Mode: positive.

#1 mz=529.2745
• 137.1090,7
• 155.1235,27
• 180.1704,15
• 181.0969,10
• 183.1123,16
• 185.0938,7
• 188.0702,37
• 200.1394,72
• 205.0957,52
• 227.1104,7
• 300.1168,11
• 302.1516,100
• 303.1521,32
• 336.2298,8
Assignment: C26H37N6O6+; most likely C26H36N6O6 as [M+H]+. No structure assigned. This scan alone may not settle the call. (p = 0.92). RT = 205 s.
Assigned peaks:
- 137.1090 C8H13N2+
- 181.0969 C9H13N2O2+
- 183.1123 C9H15N2O2+
- 185.0938 C8H13N2O3+
- 188.0702 C11H10NO2+
- 200.1394 C9H18N3O2+
- 302.1516 C16H20N3O3+
- 336.2298 C18H30N3O3+ loss of C8H7N3O3
Candidates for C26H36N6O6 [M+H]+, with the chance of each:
- CCC(C)C(NC(=O)C(N)CC(N)=O)C(=O)N1CCCC1C(=O)NC(Cc1c[nH]c2ccccc12)C(=O)O (in silico), p=0.12
- CC(C)CC(NC(=O)C(N)CC(N)=O)C(=O)N1CCCC1C(=O)NC(Cc1c[nH]c2ccccc12)C(=O)O (in silico), p=0.04
- not listed, p=0.84

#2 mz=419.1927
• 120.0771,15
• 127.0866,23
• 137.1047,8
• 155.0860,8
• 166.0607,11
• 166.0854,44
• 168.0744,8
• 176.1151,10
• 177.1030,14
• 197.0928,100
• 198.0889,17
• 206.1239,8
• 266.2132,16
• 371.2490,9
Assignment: Tentative formulas, best first: C20H27N4O6+ (score 0.12, explains 85%). Fragments with one fitting formula: 155.0860 C12H11+. RT = 189 s

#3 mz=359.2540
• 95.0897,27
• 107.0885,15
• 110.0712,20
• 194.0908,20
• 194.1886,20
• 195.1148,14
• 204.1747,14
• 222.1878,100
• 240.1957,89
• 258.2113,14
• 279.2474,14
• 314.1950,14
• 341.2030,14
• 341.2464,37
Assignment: Tentative formulas, best first: C18H35N2O5+ (score 0.83, explains 57%). Top candidate: [M+H]+ of C18H34N2O5. Assuming C18H35N2O5+: main product ions: 341.2464 C18H33N2O4+, 314.1950 C16H28NO5+, 240.1957 C14H26NO2+, 222.1878 C14H24NO+, 195.1148 C10H15N2O2+. Neutral losses: H2O to 341.2464. RT = 191 s

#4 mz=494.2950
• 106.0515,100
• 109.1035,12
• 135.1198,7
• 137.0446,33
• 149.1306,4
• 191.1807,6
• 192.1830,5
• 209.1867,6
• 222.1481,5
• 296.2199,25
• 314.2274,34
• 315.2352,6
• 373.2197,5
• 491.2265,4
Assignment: Ion formula probably C23H44NO10+. This scan alone may not settle the call. (p = 0.82). RT = 235 s.
Assigned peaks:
- 106.0515 C3H8NO3+
- 137.0446 C4H9O5+
- 191.1807 C14H23+
- 222.1481 C13H20NO2+
- 315.2352 C21H31O2+ loss of C2H13NO8
- 373.2197 C19H33O7+ loss of C4H11NO3

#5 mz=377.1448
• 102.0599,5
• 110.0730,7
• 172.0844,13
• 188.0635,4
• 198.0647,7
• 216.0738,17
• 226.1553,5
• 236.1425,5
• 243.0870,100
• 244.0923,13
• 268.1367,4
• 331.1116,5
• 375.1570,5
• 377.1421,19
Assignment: Likely Riboflavin, Cc1cc2nc3c(=O)[nH]c(=O)nc-3n(CC(O)C(O)C(O)CO)c2cc1C (C17H20N4O6, [M+H]+). This scan alone may not settle the call. (p = 0.71). RT = 158 s.
Candidates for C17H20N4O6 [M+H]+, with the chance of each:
- Riboflavin, Cc1cc2nc3c(=O)[nH]c(=O)nc-3n(CC(O)C(O)C(O)CO)c2cc1C, p=0.71
- Cc1cc2nc3[nH]c(=O)n(CC(O)C(O)C(O)CO)c(=O)c3nc2cc1C, p=0.07
- Cc1ccc2c(nc3c(=O)[nH]c(=O)nc-3n2CC(O)C(O)C(O)CO)c1C, p=0.04
- Cc1cccc2c1nc1c(=O)n(C)c(=O)nc-1n2CC(O)C(O)C(O)CO, p=0.03
- not listed, p=0.15

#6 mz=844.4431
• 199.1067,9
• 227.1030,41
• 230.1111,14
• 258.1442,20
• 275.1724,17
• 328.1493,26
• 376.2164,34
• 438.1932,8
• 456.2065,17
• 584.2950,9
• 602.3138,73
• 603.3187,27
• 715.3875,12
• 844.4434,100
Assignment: Ion formula probably C36H62N9O14+. (p = 0.68). RT = 149 s

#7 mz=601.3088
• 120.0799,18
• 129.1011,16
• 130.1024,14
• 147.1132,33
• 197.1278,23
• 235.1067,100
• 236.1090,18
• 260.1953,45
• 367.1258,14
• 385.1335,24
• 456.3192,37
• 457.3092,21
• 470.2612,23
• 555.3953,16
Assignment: No annotation. RT = 199 s

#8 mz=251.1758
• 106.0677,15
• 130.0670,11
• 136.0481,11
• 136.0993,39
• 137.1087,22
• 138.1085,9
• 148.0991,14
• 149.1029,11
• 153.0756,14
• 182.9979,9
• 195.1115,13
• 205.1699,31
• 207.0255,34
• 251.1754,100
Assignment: Ion formula probably C14H23N2O2+. This scan alone may not settle the call. RT = 200 s

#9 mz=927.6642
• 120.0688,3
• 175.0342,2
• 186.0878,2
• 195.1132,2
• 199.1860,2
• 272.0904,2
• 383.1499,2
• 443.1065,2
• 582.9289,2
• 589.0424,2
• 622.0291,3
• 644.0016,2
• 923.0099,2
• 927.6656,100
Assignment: Likely O=C1CCCCCNC(=O)CCCCCNC(=O)CCCCCNC(=O)CCCCCN1 (C24H44N4O4, [2M+Na]+). Another ion of the same compound would help confirm this. (p = 0.73). RT = 218 s

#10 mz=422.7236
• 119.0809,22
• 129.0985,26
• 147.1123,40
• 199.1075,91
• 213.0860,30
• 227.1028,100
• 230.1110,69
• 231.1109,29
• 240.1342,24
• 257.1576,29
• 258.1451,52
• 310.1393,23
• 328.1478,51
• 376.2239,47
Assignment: Fragments with one fitting formula: 147.1123 C6H15N2O2+, 119.0809 C4H11N2O2+. RT = 149 s

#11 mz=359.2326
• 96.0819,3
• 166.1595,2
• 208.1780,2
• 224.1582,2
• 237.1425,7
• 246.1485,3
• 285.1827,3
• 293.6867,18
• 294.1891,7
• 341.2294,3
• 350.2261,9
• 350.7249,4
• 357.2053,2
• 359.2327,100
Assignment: Fragments with one fitting formula: 166.1595 C11H20N+, 96.0819 C6H10N+. RT = 207 s

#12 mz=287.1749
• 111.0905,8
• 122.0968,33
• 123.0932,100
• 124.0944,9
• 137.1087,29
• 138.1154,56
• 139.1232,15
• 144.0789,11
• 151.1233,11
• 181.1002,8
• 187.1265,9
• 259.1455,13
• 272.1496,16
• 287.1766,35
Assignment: C17H23N2O2+; most likely C17H22N2O2 as [M+H]+. No structure assigned. (p = 0.81). RT = 222 s.
Assigned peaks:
- 122.0968 C8H12N+ loss of C9H11NO2
- 123.0932 C7H11N2+ loss of C10H12O2
- 137.1087 C8H13N2+ loss of C9H10O2
- 139.1232 C8H15N2+ loss of C9H8O2
- 151.1233 C9H15N2+ loss of C8H8O2
- 181.1002 C14H13+ loss of C3H10N2O2
- 259.1455 C15H19N2O2+ loss of C2H4
- 287.1766 precursor

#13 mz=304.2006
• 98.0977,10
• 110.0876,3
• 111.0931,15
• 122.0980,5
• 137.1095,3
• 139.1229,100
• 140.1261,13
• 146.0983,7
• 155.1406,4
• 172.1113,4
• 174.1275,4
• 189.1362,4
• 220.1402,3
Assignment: C17H26N3O2+; most likely C17H25N3O2 as [M+H]+. No structure assigned. (p = 0.82). RT = 198 s.
Assigned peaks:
- 98.0977 C6H12N+
- 111.0931 C6H11N2+ loss of C11H15NO2
- 122.0980 C8H12N+ loss of C9H14N2O2
- 139.1229 C8H15N2+ loss of C9H11NO2
- 146.0983 C10H12N+ loss of C7H14N2O2
- 172.1113 C12H14N+ loss of C5H12N2O2
- 174.1275 C12H16N+ loss of C5H10N2O2

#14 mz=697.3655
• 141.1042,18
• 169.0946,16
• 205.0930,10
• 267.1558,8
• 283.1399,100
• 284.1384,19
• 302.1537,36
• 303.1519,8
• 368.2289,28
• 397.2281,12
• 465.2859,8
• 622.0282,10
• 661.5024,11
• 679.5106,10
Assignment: C34H49N8O8+; most likely C34H48N8O8 as [M+H]+. No structure assigned. This scan alone may not settle the call. (p = 0.92). RT = 209 s.
Assigned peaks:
- 205.0930 C6H13N4O4+
- 302.1537 C21H20NO+
Candidates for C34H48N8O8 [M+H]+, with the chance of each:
- CCC(C)C(NC(=O)C(CC(N)=O)NC(=O)C(C)NC(=O)C1CCCN1)C(=O)N1CCCC1C(=O)NC(Cc1c[nH]c2ccccc12)C(=O)O (in silico), p=0.15
- not listed, p=0.85

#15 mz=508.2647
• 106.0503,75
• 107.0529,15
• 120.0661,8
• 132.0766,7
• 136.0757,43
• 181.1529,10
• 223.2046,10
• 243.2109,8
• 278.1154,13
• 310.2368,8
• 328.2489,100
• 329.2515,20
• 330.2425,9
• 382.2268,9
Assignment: Fragments with one fitting formula: 120.0661 C4H10NO3+, 106.0503 C3H8NO3+. RT = 246 s

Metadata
Source: Bacillus subtilis
Mass spectrometer: maXis
Study design: Bacillus subtilis EA-CB0015 morphotype strains (ML, S, T, and the combined MLDT) were compared with the wild type. Intracellular and extracellular methanol-water extracts were profiled by LC-MS/MS to see how metabolite profiles differ between morphotypes.
Strain: EA-CB0015
Genotype: morphotype T
Dataset: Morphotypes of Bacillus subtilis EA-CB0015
Keywords: Bacillus subtilis, Morphotype B. subtilis
